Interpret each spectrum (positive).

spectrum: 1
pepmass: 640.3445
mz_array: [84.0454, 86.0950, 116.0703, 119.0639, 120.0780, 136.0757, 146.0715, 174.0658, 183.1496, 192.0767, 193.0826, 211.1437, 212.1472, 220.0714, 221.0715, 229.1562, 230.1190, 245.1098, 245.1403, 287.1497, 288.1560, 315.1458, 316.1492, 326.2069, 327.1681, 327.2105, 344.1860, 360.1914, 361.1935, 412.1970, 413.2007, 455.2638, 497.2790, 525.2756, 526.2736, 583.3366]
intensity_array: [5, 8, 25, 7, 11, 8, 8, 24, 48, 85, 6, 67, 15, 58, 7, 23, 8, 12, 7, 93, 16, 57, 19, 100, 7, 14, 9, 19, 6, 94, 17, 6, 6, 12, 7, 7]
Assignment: Ion C32H46N7O7+, likely [M+H]+ of C32H45N7O7; structure open. RT = 3.3 min.
Peak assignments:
- m/z 84.0454 C4H6NO+
- m/z 86.0950 C5H12N+
- m/z 116.0703 C5H10NO2+
- m/z 136.0757 C8H10NO+
- m/z 146.0715 C8H8N3+
- m/z 174.0658 C9H8N3O+
- m/z 183.1496 C10H19N2O+
- m/z 192.0767 C9H10N3O2+
- m/z 211.1437 C11H19N2O2+
- m/z 220.0714 C10H10N3O3+
- m/z 221.0715 C14H9N2O+
- m/z 245.1098 C5H17N4O7+
- m/z 525.2756 C27H37N6O5+

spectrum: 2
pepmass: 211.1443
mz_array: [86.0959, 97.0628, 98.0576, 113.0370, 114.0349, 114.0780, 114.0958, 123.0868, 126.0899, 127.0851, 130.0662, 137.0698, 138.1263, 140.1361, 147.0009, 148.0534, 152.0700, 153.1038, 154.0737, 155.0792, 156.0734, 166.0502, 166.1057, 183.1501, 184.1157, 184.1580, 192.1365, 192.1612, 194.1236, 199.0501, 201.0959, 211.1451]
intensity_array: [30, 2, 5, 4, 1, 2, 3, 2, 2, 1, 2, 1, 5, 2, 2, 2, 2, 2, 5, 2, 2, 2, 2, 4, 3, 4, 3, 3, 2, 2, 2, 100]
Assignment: Ion C11H19N2O2+, likely [M+H]+ of C11H18N2O2; structure open. RT = 3.3 min.
Peak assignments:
- m/z 86.0959 C5H12N+
- m/z 113.0370 C9H5+
- m/z 126.0899 C7H12NO+
- m/z 130.0662 C9H8N+
- m/z 137.0698 C7H9N2O+
- m/z 138.1263 C9H16N+
- m/z 152.0700 C8H10NO2+
- m/z 183.1501 C10H19N2O+
- m/z 211.1451 C11H19N2O2+ precursor

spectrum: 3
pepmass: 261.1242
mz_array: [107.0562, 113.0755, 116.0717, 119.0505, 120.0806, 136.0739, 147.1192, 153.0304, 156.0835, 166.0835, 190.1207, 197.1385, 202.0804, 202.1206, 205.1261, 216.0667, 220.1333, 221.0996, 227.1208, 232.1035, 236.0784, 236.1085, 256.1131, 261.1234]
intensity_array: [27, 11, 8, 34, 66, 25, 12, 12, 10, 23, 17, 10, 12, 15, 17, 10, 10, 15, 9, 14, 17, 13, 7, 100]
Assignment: Tentatively cyclo(tyrosyl-prolyl), O=C1NC(Cc2ccc(O)cc2)C(=O)N2CCCC12 or a related isomer (C14H16N2O3, [M+H]+). A better scan would help confirm this. RT = 3.3 min.
Peak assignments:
- m/z 116.0717 C5H10NO2+
- m/z 119.0505 C8H7O+
- m/z 120.0806 C8H10N+
- m/z 136.0739 C8H10NO+
- m/z 153.0304 C6H5N2O3+
- m/z 190.1207 C12H16NO+
- m/z 202.1206 C13H16NO+
- m/z 216.0667 C12H10NO3+
- m/z 261.1234 C14H17N2O3+ precursor
Structure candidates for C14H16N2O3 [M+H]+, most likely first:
- cyclo(tyrosyl-prolyl), O=C1NC(Cc2ccc(O)cc2)C(=O)N2CCCC12 0.54
- not listed 0.46

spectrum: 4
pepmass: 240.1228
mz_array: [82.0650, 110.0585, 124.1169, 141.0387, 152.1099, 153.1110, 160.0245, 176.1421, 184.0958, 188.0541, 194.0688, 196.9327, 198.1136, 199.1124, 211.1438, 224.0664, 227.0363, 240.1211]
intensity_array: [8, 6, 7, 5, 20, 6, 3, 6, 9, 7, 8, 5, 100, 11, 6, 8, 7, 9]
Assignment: Ion C12H18NO4+, likely [M+H]+ of C12H17NO4; structure open. A better scan would help confirm this. RT = 3.4 min.
Peak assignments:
- m/z 82.0650 C5H8N+
- m/z 110.0585 C6H8NO+
- m/z 184.0958 C9H14NO3+
- m/z 198.1136 C10H16NO3+
- m/z 240.1211 C12H18NO4+ precursor

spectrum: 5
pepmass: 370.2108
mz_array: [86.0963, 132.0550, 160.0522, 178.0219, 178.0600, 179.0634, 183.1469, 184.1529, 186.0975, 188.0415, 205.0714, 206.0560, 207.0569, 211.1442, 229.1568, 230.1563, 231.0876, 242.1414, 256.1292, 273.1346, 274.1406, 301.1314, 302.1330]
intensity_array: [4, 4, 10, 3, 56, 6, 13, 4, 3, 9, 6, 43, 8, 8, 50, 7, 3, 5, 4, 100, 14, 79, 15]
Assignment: Ion formula probably C21H28N3O3+. Another ion of the same compound would help confirm this. RT = 3.4 min.
Peak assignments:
- m/z 86.0963 C5H12N+
- m/z 132.0550 C7H6N3+
- m/z 178.0600 C8H8N3O2+
- m/z 206.0560 C9H8N3O3+
- m/z 211.1442 C11H19N2O2+

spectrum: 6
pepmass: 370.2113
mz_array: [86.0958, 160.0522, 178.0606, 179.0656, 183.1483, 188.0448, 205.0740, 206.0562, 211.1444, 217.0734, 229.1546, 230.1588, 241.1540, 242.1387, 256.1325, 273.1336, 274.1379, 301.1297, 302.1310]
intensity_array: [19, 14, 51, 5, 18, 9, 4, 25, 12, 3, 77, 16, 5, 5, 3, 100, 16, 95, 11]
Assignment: Ion formula probably C21H28N3O3+. Another ion of the same compound would help confirm this. RT = 3.4 min.
Peak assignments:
- m/z 86.0958 C5H12N+
- m/z 178.0606 C8H8N3O2+
- m/z 183.1483 C10H19N2O+
- m/z 188.0448 C9H6N3O2+
- m/z 206.0562 C9H8N3O3+
- m/z 211.1444 C11H19N2O2+
- m/z 229.1546 C11H21N2O3+
- m/z 241.1540 C12H21N2O3+

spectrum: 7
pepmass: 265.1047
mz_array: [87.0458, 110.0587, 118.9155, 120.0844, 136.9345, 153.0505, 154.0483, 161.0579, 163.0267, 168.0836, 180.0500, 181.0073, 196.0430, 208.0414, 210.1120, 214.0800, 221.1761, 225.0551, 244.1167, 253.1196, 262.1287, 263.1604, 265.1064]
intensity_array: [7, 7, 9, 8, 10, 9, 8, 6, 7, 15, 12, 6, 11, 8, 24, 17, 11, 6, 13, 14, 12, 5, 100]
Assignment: Ion formula probably C12H18NaO5+. Another ion of the same compound would help confirm this. RT = 3.5 min

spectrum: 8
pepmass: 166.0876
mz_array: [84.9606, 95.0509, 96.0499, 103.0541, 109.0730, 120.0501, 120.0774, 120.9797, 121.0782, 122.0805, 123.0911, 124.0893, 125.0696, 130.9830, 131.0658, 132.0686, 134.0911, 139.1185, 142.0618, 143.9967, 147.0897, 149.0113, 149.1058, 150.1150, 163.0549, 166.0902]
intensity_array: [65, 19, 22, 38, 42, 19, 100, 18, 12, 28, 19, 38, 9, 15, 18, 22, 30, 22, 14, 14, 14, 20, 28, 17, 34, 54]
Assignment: Ion formula C9H12NO2+; adduct and structure open. A better scan would help confirm this. Much of the strong signal is not assigned to this ion. RT = 3.5 min

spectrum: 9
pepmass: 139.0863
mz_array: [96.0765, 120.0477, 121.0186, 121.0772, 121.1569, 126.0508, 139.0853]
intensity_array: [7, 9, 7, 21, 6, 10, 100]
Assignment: Ion formula probably C7H11N2O+. RT = 3.5 min

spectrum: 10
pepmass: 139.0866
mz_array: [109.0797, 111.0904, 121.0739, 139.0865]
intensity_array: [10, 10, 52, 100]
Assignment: Ion formula probably C7H11N2O+. A better scan would help confirm this. RT = 3.5 min

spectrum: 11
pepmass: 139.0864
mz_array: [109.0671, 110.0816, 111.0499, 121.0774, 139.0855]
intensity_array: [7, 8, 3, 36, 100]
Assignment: Ion C7H11N2O+, likely [M+H]+ of C7H10N2O; structure open. RT = 3.5 min.
Peak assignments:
- m/z 121.0774 C7H9N2+
- m/z 139.0855 C7H11N2O+ precursor
Structure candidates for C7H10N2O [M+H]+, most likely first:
- (5-cyclopropyl-1H-imidazol-2-yl)methanol, OCc1ncc(C2CC2)[nH]1 0.15
- 6-methyl-6,7-dihydro-5H-pyrrolo[1,2-a]imidazol-7-ol, CC1Cn2ccnc2C1O 0.03
- (2-cyclopropyl-1H-imidazol-5-yl)methanol, OCc1cnc(C2CC2)[nH]1 0.03
- not listed 0.79

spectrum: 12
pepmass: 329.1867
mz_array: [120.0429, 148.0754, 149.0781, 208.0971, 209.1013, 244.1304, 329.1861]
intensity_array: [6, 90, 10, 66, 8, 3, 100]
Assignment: Ion C19H25N2O3+, likely [M+H]+ of C19H24N2O3; structure open. A better scan would help confirm this. RT = 3.6 min.
Peak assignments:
- m/z 120.0429 C7H6NO+
- m/z 148.0754 C9H10NO+
- m/z 208.0971 C11H14NO3+
- m/z 329.1861 C19H25N2O3+ precursor

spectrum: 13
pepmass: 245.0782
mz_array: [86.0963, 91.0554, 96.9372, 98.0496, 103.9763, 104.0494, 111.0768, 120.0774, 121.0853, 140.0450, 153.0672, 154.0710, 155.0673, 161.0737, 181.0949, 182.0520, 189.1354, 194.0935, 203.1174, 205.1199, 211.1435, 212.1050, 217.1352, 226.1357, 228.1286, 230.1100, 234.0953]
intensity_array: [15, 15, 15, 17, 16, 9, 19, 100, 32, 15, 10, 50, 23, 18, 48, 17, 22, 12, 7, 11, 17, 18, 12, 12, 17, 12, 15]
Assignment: Low-mass fragments fit 121.0853 C5H13O3+, 86.0963 C5H12N+. RT = 3.6 min

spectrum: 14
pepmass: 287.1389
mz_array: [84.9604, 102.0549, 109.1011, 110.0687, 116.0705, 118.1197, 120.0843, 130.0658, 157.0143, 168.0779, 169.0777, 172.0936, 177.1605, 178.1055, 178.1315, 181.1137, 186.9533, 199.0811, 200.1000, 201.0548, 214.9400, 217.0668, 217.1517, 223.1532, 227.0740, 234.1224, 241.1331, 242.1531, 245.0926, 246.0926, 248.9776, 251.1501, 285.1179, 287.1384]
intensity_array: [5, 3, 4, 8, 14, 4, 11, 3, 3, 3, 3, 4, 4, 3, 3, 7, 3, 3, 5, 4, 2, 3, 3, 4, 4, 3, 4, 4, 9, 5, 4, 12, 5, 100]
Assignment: Ion formula probably C16H19N2O3+. RT = 3.7 min

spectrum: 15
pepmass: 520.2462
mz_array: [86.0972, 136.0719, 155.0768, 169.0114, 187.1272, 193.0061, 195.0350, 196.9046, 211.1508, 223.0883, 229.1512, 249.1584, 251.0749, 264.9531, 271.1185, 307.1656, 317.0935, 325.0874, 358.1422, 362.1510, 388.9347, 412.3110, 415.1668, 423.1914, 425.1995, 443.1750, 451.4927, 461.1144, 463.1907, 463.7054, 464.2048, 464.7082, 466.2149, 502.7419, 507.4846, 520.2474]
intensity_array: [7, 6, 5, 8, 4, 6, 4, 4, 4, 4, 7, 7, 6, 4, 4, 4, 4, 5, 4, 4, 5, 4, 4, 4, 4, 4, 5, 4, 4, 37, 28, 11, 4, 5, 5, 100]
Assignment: Losses from the precursor: 3 H2O to 466.2149. Low-mass fragments fit 86.0972 C5H12N+. RT = 3.7 min

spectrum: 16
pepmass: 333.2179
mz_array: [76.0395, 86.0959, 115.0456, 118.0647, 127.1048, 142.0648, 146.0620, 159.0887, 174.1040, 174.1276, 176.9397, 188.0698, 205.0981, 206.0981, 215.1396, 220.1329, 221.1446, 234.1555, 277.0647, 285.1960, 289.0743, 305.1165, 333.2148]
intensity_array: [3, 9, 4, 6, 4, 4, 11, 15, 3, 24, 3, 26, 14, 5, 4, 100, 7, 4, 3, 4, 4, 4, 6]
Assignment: Ion C19H29N2O3+, likely [M+H]+ of C19H28N2O3; structure open. A better scan would help confirm this. RT = 3.8 min.
Peak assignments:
- m/z 86.0959 C5H12N+
- m/z 118.0647 C8H8N+
- m/z 174.1276 C12H16N+
- m/z 188.0698 C11H10NO2+
- m/z 205.0981 C11H13N2O2+
- m/z 220.1329 C13H18NO2+
- m/z 333.2148 C19H29N2O3+ precursor

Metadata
Source given for the study: Escherichia coli
MS platform: maXis 4G
Extract: solid-phase extraction, methanol eluate
Material: culture supernatant
Medium: tryptic soy broth
Title: AMG Bloom Attack
Keywords: bacteria, cultures, bloom
